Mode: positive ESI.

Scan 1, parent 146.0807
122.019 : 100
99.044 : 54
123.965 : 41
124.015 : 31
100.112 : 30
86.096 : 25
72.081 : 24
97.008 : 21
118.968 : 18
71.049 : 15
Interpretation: Mass differences fit C2H2O3 to 72.081, C2H5NO2 to 71.049. The ion is C6H12NO3+. Some main peaks are unassigned, so the spectrum may be mixed. Observed at 8.8 min.

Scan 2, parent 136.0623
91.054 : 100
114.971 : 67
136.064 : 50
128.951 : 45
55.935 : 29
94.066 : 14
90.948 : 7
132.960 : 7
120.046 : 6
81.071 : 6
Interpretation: Low-mass fragments fit 94.066 C6H8N+, 91.054 C7H7+. Commonly read as 91.054 (benzyl or tropylium), though other structures fit. Observed at 8.8 min.

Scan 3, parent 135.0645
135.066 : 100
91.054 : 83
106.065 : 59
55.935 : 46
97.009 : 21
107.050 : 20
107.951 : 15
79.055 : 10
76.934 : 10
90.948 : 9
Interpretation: Unknown. Observed at 8.9 min.

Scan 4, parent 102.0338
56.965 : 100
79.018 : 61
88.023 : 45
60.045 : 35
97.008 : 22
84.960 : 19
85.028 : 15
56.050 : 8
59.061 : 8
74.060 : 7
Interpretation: No confident match or formula. Observed at 8.9 min.

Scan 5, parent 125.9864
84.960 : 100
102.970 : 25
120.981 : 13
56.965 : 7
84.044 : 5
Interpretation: Likely calcium adduct ion: CaC3H4NO2+. Observed at 8.9 min.

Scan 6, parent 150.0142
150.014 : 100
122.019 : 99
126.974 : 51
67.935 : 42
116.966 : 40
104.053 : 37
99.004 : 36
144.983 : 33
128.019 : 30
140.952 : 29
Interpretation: Likely inorganic or metal-containing ion. A better scan would help confirm this. Observed at 8.9 min.

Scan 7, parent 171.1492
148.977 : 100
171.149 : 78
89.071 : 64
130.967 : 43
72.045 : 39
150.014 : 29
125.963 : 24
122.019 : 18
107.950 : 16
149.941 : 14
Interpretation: Best ion formula, uncertain: C9H19N2O+. Some main peaks are unassigned, so the spectrum may be mixed. Observed at 8.9 min.

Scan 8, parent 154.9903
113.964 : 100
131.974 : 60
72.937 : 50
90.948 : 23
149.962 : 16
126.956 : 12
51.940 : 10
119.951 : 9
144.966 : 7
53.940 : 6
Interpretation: Likely inorganic or metal-containing ion. Observed at 8.9 min.

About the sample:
Organism: Mus musculus
Acquired on: Q-Exactive
Preparation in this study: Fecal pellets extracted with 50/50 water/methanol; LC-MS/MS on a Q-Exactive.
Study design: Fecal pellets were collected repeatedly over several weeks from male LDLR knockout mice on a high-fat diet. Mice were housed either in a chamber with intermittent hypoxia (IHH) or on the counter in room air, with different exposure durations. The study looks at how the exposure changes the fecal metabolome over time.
Setting: On counter
Extract: 50/50 water/methanol
Treatment: room air control
Genotype: LDLR knockout
Material: feces
Time: collection 4
Medium: high-fat diet
Cage: 4
Dose: 8 weeks
Latitude and longitude as deposited: 32.84 N, 117.26 W
Data set: Mouse Fecal Metabolites
Tags: Mouse, Fecal, Feces
MassIVE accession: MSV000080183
